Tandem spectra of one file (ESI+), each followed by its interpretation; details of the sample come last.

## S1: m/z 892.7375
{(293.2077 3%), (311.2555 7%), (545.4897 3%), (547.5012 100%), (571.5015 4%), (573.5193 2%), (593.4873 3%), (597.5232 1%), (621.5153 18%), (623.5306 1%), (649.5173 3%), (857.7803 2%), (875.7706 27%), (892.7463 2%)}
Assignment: Ion formula C57H98NO6+; adduct and structure open. A better scan would help confirm this. Observed at 1570 s.

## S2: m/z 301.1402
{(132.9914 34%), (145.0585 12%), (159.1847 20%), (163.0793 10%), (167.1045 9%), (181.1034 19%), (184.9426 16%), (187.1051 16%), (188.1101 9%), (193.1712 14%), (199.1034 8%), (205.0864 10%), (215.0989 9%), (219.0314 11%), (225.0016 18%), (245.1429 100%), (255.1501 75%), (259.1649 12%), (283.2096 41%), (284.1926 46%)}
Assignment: Tentative composition C16H22NaO4+. A better scan would help confirm this. Observed at 1577 s.

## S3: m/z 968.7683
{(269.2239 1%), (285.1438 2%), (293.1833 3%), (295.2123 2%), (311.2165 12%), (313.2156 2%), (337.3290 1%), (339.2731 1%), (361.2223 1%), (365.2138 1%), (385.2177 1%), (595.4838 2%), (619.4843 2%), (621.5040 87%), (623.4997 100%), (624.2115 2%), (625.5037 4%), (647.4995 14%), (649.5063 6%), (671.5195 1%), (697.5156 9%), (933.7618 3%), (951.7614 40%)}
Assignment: Ion formula C63H102NO6+; adduct and structure open. Observed at 1577 s.

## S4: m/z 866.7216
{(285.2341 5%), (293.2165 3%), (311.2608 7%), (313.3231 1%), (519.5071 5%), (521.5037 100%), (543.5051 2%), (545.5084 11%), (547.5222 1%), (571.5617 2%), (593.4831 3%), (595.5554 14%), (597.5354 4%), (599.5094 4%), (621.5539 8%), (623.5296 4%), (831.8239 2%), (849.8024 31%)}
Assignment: Tentative composition C55H96NO6+. Observed at 1576 s.

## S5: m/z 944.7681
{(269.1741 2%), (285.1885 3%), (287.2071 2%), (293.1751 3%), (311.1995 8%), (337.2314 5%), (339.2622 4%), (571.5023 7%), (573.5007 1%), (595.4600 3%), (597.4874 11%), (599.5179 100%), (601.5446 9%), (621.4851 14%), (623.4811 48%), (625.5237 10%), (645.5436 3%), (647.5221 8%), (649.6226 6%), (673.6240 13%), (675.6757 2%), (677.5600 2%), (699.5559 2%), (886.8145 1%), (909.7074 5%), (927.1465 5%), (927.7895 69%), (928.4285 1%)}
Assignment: Tentative composition C61H102NO6+. Observed at 1585 s.

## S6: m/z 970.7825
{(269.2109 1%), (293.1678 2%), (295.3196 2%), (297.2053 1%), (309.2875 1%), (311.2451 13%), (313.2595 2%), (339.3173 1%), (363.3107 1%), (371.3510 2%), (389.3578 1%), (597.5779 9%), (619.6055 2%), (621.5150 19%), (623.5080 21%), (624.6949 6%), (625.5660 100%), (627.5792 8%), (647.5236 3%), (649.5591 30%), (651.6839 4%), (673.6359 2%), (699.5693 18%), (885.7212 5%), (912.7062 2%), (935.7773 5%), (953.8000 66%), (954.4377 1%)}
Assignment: Tentative composition C63H104NO6+. Observed at 1591 s.

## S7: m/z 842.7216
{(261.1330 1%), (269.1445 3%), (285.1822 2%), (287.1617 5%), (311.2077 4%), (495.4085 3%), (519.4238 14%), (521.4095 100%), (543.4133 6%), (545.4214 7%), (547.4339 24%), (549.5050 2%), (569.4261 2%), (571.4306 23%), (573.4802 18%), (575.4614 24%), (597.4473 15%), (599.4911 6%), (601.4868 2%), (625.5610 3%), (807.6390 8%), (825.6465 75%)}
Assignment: Tentative composition C53H96NO6+. Observed at 1581 s.

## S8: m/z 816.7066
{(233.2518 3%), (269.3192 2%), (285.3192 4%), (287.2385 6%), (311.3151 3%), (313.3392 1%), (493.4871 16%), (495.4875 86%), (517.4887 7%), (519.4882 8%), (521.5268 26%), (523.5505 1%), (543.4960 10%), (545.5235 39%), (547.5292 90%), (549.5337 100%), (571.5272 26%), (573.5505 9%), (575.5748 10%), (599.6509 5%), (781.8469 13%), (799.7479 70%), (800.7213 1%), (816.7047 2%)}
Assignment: Tentative composition C51H94NO6+. Observed at 1582 s.

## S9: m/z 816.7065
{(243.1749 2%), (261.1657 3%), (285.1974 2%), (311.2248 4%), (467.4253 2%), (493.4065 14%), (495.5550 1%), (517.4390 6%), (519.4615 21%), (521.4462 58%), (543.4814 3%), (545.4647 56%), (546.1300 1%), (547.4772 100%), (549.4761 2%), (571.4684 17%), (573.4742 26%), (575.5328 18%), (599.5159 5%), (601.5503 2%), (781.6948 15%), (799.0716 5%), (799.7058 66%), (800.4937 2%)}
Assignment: Ion formula C51H94NO6+; adduct and structure open. Observed at 1573 s.

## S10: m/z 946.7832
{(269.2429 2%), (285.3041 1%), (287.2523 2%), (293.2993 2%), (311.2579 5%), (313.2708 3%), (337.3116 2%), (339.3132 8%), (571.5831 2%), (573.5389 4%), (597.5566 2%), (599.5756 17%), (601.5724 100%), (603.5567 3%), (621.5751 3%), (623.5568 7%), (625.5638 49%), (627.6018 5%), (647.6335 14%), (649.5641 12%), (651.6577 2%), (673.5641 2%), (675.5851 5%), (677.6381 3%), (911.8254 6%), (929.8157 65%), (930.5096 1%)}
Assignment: Ion formula C61H104NO6+; adduct and structure open. Observed at 1610 s.

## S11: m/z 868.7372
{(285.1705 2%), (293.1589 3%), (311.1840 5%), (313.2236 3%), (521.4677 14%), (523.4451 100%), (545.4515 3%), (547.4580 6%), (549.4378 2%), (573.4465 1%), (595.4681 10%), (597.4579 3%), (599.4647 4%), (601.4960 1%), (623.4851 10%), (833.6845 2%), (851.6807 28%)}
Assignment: Tentative composition C55H98NO6+. A better scan would help confirm this. Some main peaks are unassigned, so the spectrum may be mixed. Observed at 1602 s.

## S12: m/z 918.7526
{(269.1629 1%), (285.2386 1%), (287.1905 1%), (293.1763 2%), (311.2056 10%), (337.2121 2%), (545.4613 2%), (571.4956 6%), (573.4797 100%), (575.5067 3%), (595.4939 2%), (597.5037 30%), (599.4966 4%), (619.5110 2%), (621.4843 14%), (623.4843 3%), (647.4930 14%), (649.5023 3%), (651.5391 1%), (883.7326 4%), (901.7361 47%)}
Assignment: Ion formula C59H100NO6+; adduct and structure open. A better scan would help confirm this. Observed at 1576 s.

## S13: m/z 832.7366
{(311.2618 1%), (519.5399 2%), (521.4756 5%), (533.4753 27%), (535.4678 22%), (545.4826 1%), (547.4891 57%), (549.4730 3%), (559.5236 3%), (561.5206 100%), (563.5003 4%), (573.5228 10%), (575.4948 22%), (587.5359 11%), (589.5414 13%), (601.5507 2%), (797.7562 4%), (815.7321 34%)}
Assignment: Ion formula C52H98NO6+; adduct and structure open. Observed at 1608 s.

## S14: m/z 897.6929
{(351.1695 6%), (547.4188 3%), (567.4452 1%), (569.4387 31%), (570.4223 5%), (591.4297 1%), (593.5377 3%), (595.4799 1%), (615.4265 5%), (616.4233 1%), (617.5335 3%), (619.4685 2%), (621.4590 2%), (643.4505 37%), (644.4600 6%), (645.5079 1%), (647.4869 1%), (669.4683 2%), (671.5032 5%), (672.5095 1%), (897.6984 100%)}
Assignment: Ion formula C57H94NaO6+; adduct and structure open. A better scan would help confirm this. Observed at 1573 s.

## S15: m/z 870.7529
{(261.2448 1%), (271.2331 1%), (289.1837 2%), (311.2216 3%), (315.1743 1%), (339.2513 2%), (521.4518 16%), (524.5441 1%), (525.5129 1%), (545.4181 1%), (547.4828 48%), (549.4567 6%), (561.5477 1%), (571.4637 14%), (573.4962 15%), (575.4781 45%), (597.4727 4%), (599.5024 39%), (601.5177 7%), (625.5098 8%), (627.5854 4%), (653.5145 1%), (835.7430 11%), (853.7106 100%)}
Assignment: Ion formula C55H100NO6+; adduct and structure open. Observed at 1609 s.

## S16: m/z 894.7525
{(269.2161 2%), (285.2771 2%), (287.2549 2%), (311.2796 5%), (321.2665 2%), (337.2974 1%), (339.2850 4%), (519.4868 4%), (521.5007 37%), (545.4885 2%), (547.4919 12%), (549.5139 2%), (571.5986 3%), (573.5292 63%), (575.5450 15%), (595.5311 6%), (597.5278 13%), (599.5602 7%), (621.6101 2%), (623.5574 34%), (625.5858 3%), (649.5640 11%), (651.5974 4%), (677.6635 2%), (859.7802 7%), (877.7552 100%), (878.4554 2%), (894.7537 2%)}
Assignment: Tentative composition C57H100NO6+. Observed at 1589 s.

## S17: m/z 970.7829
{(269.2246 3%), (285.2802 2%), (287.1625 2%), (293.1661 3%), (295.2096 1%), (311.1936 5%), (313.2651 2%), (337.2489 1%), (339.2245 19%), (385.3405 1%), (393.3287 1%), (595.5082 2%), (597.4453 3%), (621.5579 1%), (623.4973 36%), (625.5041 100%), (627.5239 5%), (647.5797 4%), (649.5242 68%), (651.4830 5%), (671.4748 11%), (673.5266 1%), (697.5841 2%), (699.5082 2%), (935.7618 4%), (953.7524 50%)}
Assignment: Ion formula C63H104NO6+; adduct and structure open. Observed at 1600 s.

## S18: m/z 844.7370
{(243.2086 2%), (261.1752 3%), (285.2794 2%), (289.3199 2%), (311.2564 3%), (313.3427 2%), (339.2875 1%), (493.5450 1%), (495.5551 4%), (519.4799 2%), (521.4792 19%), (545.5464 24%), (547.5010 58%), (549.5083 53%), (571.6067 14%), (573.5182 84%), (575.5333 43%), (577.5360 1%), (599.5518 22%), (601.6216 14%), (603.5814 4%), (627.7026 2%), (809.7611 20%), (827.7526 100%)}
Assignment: Ion formula C53H98NO6+; adduct and structure open. Some main peaks are unassigned, so the spectrum may be mixed. Observed at 1605 s.

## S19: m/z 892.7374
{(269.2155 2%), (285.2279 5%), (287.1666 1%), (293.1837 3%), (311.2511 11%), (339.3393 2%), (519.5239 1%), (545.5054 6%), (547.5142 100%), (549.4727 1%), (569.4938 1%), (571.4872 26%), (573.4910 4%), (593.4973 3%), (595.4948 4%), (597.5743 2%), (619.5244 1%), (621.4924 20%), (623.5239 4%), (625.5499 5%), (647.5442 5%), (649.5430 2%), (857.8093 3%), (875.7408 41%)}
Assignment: Ion formula C57H98NO6+; adduct and structure open. Observed at 1579 s.

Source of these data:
Sample origin: Homo sapiens
Instrument: LTQ Orbitrap Velos
Sample metadata: time: 24 h post infection; strain: Huh7 cell line; material: cultured cells (lipid extract); method: positive ion mode lipidomics, LC-MS/MS; treatment: Zika virus infection
Dataset: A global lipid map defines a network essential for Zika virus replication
